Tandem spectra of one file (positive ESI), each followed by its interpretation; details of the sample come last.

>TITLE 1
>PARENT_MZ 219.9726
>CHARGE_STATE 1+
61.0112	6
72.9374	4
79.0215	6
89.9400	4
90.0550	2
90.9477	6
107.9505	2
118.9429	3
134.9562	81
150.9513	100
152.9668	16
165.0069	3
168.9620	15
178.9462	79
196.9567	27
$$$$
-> Likely inorganic or metal-containing ion. Observed at 45 s.

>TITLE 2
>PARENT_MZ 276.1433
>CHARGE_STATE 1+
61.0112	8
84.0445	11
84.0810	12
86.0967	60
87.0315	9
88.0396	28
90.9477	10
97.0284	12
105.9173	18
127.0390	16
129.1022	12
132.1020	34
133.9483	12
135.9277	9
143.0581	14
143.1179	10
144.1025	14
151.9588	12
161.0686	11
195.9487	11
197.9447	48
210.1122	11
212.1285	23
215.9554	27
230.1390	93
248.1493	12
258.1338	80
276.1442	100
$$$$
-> The ion is C11H19N5NaO2+. Another ion of the same compound would help confirm this. Observed at 43 s.
Annotated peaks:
- m/z 84.0445 C4H6NO+
- m/z 84.0810 C5H10N+
- m/z 86.0967 C5H12N+
- m/z 88.0396 C3H6NO2+
- m/z 97.0284 C5H5O2+
- m/z 127.0390 C7H6NNa+•
- m/z 129.1022 C6H13N2O+
- m/z 132.1020 C6H14NO2+
- m/z 143.0581 C7H8N2Na+
- m/z 143.1179 C7H15N2O+
- m/z 144.1025 C7H14NO2+
- m/z 161.0686 C7H10N2NaO+
- m/z 210.1122 C9H14N4O2+•
- m/z 248.1493 C10H19N5NaO+ (CO lost)
- m/z 258.1338 C11H17N5NaO+ (H2O lost)
- m/z 276.1442 C11H19N5NaO2+ (precursor)

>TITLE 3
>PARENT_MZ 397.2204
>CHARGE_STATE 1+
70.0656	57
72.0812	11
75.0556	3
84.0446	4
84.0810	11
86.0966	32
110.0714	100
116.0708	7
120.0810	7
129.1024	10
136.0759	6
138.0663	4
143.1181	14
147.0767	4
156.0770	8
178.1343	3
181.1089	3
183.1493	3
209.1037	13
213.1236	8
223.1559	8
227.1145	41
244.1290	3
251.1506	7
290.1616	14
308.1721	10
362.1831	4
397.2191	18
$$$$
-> C17H29N6O5+; most likely C17H28N6O5 as [M+H]+. No structure assigned. Observed at 39 s.
Annotated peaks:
- m/z 70.0656 C4H8N+
- m/z 72.0812 C4H10N+
- m/z 84.0810 C5H10N+
- m/z 86.0966 C5H12N+
- m/z 110.0714 C5H8N3+
- m/z 116.0708 C5H10NO2+
- m/z 120.0810 C8H10N+
- m/z 129.1024 C6H13N2O+
- m/z 136.0759 C8H10NO+
- m/z 138.0663 C6H8N3O+
- m/z 143.1181 C7H15N2O+
- m/z 156.0770 C6H10N3O2+
- m/z 209.1037 C9H13N4O2+
- m/z 213.1236 C10H17N2O3+
- m/z 223.1559 C11H19N4O+
- m/z 227.1145 C9H15N4O3+
- m/z 251.1506 C12H19N4O2+
- m/z 290.1616 C14H20N5O2+
- m/z 308.1721 C14H22N5O3+ (C3H7NO2 lost)
- m/z 362.1831 C17H24N5O4+ (H2O + NH3 lost)
- m/z 397.2191 C17H29N6O5+ (precursor)

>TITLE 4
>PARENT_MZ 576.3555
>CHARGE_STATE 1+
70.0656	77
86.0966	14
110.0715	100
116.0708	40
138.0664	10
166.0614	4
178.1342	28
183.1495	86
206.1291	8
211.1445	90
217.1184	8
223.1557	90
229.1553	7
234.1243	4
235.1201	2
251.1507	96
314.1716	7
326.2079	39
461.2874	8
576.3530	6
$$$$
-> Fragments with one fitting formula: 138.0664 C6H8N3O+, 116.0708 C5H10NO2+, 110.0715 C5H8N3+, 86.0966 C5H12N+, 70.0656 C4H8N+. Possible markers: 110.0715 (histidine immonium), 70.0656 (proline immonium). Ranked ion formulas (unconfirmed): C33H46N5O4+, score 0.20. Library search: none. Observed at 40 s.

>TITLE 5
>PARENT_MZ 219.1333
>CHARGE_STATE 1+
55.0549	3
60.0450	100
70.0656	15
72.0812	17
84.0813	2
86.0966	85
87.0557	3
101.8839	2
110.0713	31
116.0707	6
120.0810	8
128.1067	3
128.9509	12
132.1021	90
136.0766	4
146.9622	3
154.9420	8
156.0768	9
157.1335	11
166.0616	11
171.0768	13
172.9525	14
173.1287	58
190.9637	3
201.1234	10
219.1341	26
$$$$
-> C9H19N2O4+; most likely C9H18N2O4 as [M+H]+. No structure assigned. Class: Carboxylic acids and derivatives. Observed at 61 s.
Annotated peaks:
- m/z 60.0450 C2H6NO+
- m/z 70.0656 C4H8N+
- m/z 72.0812 C4H10N+
- m/z 86.0966 C5H12N+
- m/z 116.0707 C5H10NO2+
- m/z 120.0810 C8H10N+ (CH9NO4 lost)
- m/z 132.1021 C6H14NO2+ (C3H5NO2 lost)
- m/z 157.1335 C8H17N2O+ (CH2O3 lost)
- m/z 171.0768 C7H11N2O3+ (C2H8O lost)
- m/z 173.1287 C8H17N2O2+ (CH2O2 lost)
- m/z 201.1234 C9H17N2O3+ (H2O lost)
- m/z 219.1341 C9H19N2O4+ (precursor)
Chance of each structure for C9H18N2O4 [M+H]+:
- Serylleucine, CC(C)CC(NC(=O)C(N)CO)C(=O)O 30%
- Ser-Ile, CCC(C)C(NC(=O)C(N)CO)C(=O)O 13%
- something else 57%

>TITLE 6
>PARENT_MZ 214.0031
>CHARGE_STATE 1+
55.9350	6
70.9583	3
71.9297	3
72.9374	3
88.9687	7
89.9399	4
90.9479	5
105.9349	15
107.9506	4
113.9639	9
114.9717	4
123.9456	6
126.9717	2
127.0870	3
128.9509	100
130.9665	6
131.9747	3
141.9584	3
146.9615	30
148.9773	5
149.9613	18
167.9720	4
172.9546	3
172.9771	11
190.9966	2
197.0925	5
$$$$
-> Likely inorganic or metal-containing ion. Observed at 58 s.

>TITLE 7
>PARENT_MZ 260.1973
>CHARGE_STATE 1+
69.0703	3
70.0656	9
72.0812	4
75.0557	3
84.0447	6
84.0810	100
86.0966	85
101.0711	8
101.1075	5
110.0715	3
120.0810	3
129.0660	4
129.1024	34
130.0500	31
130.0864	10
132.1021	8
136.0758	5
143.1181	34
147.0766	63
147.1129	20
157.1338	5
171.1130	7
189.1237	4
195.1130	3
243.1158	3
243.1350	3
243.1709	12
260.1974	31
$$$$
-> [M+H]+ of C12H25N3O3; probably H-Lys-Leu-OH, CC(C)CC(NC(=O)C(N)CCCCN)C(=O)O or a near isomer. Observed at 39 s.
Annotated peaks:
- m/z 70.0656 C4H8N+
- m/z 72.0812 C4H10N+
- m/z 84.0447 C4H6NO+
- m/z 84.0810 C5H10N+
- m/z 86.0966 C5H12N+
- m/z 101.0711 C4H9N2O+
- m/z 101.1075 C5H13N2+
- m/z 129.0660 C5H9N2O2+
- m/z 129.1024 C6H13N2O+
- m/z 130.0500 C5H8NO3+
- m/z 130.0864 C6H12NO2+
- m/z 132.1021 C6H14NO2+
- m/z 136.0758 C8H10NO+
- m/z 143.1181 C7H15N2O+
- m/z 147.0766 C5H11N2O3+
- m/z 147.1129 C6H15N2O2+
- m/z 157.1338 C8H17N2O+
- m/z 171.1130 C8H15N2O2+ (C4H11NO lost)
- m/z 189.1237 C8H17N2O3+ (C4H9N lost)
- m/z 243.1709 C12H23N2O3+ (NH3 lost)
- m/z 260.1974 C12H26N3O3+ (precursor)
Chance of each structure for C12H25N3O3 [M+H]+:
- Lysyl-Isoleucine, CCC(C)C(NC(=O)C(N)CCCCN)C(=O)O 9%
- isoleucyl-lysine, CCC(C)C(N)C(=O)NC(CCCCN)C(=O)O 5%
- H-Lys-Leu-OH, CC(C)CC(NC(=O)C(N)CCCCN)C(=O)O 5%
- 6-amino-2-(2-aminohexanoylamino)hexanoic acid, CCCCC(N)C(=O)NC(CCCCN)C(=O)O 3%
- something else 78%

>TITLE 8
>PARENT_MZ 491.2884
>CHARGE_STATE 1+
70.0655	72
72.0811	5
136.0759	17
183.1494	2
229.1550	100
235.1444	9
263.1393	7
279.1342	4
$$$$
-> C25H39N4O6+; most likely C25H38N4O6 as [M+H]+. No structure assigned. Observed at 40 s.
Annotated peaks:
- m/z 70.0655 C4H8N+
- m/z 72.0811 C4H10N+
- m/z 136.0759 C8H10NO+
- m/z 229.1550 C11H21N2O3+
- m/z 235.1444 C13H19N2O2+
- m/z 263.1393 C14H19N2O3+
Chance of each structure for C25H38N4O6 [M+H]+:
- tyrosyl-l-valyl-l-prolyl-l-leucine, CC(C)CC(NC(=O)C1CCCN1C(=O)C(NC(=O)C(N)Cc1ccc(O)cc1)C(C)C)C(=O)O 18%
- CCC(C)C(NC(=O)C1CCCN1C(=O)C(NC(=O)C(N)Cc1ccc(O)cc1)C(C)C)C(=O)O (in silico) 3%
- something else 79%

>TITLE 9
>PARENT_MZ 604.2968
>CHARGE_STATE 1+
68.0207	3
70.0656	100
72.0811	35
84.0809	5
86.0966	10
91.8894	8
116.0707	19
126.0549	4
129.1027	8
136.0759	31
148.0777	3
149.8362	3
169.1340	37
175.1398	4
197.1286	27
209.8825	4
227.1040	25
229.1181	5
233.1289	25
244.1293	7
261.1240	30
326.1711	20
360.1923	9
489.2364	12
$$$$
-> Tentatively beta-casochemotide-1, CC(C)C(NC(=O)C1CCCN1C(=O)C(N)Cc1ccc(O)cc1)C(=O)NC(CCC(=O)O)C(=O)N1CCCC1C(=O)O or a related isomer (C29H41N5O9, [M+H]+). Observed at 42 s.
Annotated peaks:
- m/z 70.0656 C4H8N+
- m/z 72.0811 C4H10N+
- m/z 84.0809 C5H10N+
- m/z 86.0966 C5H12N+
- m/z 116.0707 C5H10NO2+
- m/z 129.1027 C6H13N2O+
- m/z 136.0759 C8H10NO+
- m/z 169.1340 C9H17N2O+
- m/z 197.1286 C10H17N2O2+
- m/z 229.1181 C10H17N2O4+
- m/z 233.1289 C13H17N2O2+
- m/z 244.1293 C10H18N3O4+
- m/z 261.1240 C14H17N2O3+
- m/z 326.1711 C15H24N3O5+
- m/z 360.1923 C19H26N3O4+
Chance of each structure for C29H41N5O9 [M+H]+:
- beta-casochemotide-1, CC(C)C(NC(=O)C1CCCN1C(=O)C(N)Cc1ccc(O)cc1)C(=O)NC(CCC(=O)O)C(=O)N1CCCC1C(=O)O 44%
- something else 56%

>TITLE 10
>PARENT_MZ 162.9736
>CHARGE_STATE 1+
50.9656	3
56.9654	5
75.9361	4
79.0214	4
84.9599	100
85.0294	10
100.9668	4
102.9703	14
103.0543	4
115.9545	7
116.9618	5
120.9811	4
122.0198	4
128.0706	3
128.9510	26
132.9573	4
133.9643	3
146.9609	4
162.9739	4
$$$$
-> Likely inorganic or metal-containing ion. Observed at 46 s.

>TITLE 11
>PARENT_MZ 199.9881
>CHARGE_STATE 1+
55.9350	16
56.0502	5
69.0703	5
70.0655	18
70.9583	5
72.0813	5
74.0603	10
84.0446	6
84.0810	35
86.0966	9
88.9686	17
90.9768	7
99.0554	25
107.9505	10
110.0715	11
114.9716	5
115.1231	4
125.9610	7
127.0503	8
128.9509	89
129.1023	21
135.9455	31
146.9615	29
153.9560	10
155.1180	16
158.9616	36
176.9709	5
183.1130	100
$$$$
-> Likely inorganic or metal-containing ion. This scan alone may not settle the call. Observed at 36 s.

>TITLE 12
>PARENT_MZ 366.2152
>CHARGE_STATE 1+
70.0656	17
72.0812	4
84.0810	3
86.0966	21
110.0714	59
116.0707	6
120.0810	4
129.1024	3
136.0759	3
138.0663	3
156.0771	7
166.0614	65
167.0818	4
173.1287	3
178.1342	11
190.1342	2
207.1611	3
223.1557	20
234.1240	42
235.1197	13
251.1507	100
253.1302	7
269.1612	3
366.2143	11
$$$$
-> Tentatively CC(C)CC(N)C(=O)NC(Cc1cnc[nH]1)C(=O)N1CCCC1C(=O)O or a related isomer (C17H27N5O4, [M+H]+). Observed at 41 s.
Annotated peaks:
- m/z 70.0656 C4H8N+
- m/z 86.0966 C5H12N+
- m/z 110.0714 C5H8N3+
- m/z 116.0707 C5H10NO2+
- m/z 156.0771 C6H10N3O2+
- m/z 166.0614 C7H8N3O2+
- m/z 178.1342 C10H16N3+
- m/z 223.1557 C11H19N4O+
- m/z 234.1240 C12H16N3O2+
- m/z 235.1197 C11H15N4O2+
- m/z 251.1507 C12H19N4O2+
- m/z 253.1302 C11H17N4O3+
- m/z 366.2143 C17H28N5O4+ (precursor)
Chance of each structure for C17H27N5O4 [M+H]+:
- CC(C)CC(N)C(=O)NC(Cc1cnc[nH]1)C(=O)N1CCCC1C(=O)O 39%
- CCC(C)C(N)C(=O)NC(Cc1cnc[nH]1)C(=O)N1CCCC1C(=O)O 17%
- something else 44%

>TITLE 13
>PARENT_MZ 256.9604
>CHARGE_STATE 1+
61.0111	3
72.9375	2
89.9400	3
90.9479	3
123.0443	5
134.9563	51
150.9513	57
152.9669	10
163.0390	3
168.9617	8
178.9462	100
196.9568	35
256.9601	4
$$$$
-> Likely inorganic or metal-containing ion. Observed at 43 s.

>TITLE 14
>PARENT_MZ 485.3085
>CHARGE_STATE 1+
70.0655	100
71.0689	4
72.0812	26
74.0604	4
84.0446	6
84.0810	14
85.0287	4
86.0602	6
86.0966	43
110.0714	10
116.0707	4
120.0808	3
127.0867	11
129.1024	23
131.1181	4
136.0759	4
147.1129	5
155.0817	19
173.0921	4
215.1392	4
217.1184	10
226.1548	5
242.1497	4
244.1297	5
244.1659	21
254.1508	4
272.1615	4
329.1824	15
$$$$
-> C22H41N6O6+; most likely C22H40N6O6 as [M+H]+. No structure assigned. Observed at 38 s.
Annotated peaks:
- m/z 70.0655 C4H8N+
- m/z 72.0812 C4H10N+
- m/z 84.0446 C4H6NO+
- m/z 84.0810 C5H10N+
- m/z 85.0287 C4H5O2+
- m/z 86.0602 C4H8NO+
- m/z 86.0966 C5H12N+
- m/z 110.0714 C5H8N3+
- m/z 116.0707 C5H10NO2+
- m/z 127.0867 C6H11N2O+
- m/z 129.1024 C6H13N2O+
- m/z 131.1181 C6H15N2O+
- m/z 147.1129 C6H15N2O2+
- m/z 155.0817 C7H11N2O2+
- m/z 215.1392 C10H19N2O3+
- m/z 217.1184 C9H17N2O4+
- m/z 226.1548 C11H20N3O2+
- m/z 244.1297 C10H18N3O4+
- m/z 244.1659 C11H22N3O3+
- m/z 272.1615 C12H22N3O4+
- m/z 329.1824 C14H25N4O5+

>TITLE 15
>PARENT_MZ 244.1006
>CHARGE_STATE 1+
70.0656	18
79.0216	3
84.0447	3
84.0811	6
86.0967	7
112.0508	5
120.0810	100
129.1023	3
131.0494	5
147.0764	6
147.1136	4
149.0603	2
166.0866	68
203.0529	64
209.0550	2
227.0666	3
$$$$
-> Fragments with one fitting formula: 166.0866 C9H12NO2+, 147.0764 C5H11N2O3+, 120.0810 C8H10N+, 86.0967 C5H12N+, 84.0811 C5H10N+, 70.0656 C4H8N+. Possible markers: 120.0810 (phenylalanine immonium), 70.0656 (proline immonium). No confident formula. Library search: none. Observed at 44 s.

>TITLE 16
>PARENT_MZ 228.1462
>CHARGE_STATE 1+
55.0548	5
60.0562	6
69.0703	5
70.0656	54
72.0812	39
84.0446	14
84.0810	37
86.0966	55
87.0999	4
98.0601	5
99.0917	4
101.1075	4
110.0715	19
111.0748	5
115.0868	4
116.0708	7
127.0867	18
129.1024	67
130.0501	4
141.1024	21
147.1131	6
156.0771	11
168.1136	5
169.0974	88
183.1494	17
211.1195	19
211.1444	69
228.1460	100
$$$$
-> C9H18N5O2+; most likely C9H17N5O2 as [M+H]+. No structure assigned. This scan alone may not settle the call. Observed at 38 s.
Annotated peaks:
- m/z 55.0548 C4H7+
- m/z 69.0703 C5H9+
- m/z 70.0656 C4H8N+
- m/z 72.0812 C4H10N+
- m/z 84.0446 C4H6NO+
- m/z 84.0810 C5H10N+
- m/z 86.0966 C5H12N+
- m/z 98.0601 C5H8NO+
- m/z 99.0917 C5H11N2+
- m/z 101.1075 C5H13N2+
- m/z 110.0715 C5H8N3+
- m/z 115.0868 C5H11N2O+
- m/z 116.0708 C5H10NO2+
- m/z 127.0867 C6H11N2O+
- m/z 129.1024 C6H13N2O+ (C3H5N3O lost)
- m/z 141.1024 C7H13N2O+ (C2H5N3O lost)
- m/z 147.1131 C6H15N2O2+ (C3H3N3 lost)
- m/z 156.0771 C6H10N3O2+ (C3H8N2 lost)
- m/z 168.1136 C8H14N3O+ (CH4N2O lost)
- m/z 169.0974 C8H13N2O2+ (CH5N3 lost)
- m/z 211.1195 C9H15N4O2+ (NH3 lost)
- m/z 228.1460 C9H18N5O2+ (precursor)
Chance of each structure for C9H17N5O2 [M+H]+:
- CC1NC(=O)C(CCCNC(=N)N)NC1=O (in silico) 11%
- something else 89%

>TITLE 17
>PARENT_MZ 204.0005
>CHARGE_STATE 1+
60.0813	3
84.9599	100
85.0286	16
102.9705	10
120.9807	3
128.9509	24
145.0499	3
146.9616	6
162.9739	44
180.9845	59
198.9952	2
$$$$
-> Likely inorganic or metal-containing ion. Observed at 47 s.

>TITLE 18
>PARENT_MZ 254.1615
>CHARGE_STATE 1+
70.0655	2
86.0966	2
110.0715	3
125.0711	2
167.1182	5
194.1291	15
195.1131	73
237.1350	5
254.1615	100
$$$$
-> Tentatively Verpacamide A, NC(N)=NCCCC1NC(=O)C2CCCN2C1=O or a related isomer (C11H19N5O2, [M+H]+). Class: Carboxylic acids and derivatives. Observed at 41 s.
Annotated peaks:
- m/z 167.1182 C9H15N2O+ (C2H5N3O lost)
- m/z 194.1291 C10H16N3O+ (CH4N2O lost)
- m/z 195.1131 C10H15N2O2+ (CH5N3 lost)
- m/z 237.1350 C11H17N4O2+ (NH3 lost)
- m/z 254.1615 C11H20N5O2+ (precursor)
Chance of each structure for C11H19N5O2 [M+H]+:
- Verpacamide A, NC(N)=NCCCC1NC(=O)C2CCCN2C1=O 60%
- something else 40%

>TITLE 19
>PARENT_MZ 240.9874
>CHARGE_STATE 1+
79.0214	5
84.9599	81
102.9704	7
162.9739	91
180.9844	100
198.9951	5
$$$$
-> Likely inorganic or metal-containing ion. Observed at 43 s.

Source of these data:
Sample origin: Gordonibacter urolithinfaciens
Mass spectrometer: Q Exactive
Method: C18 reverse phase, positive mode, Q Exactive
Extract: methanol-water (4:1)
Time: 120 h
Setting: anaerobic culture
Medium: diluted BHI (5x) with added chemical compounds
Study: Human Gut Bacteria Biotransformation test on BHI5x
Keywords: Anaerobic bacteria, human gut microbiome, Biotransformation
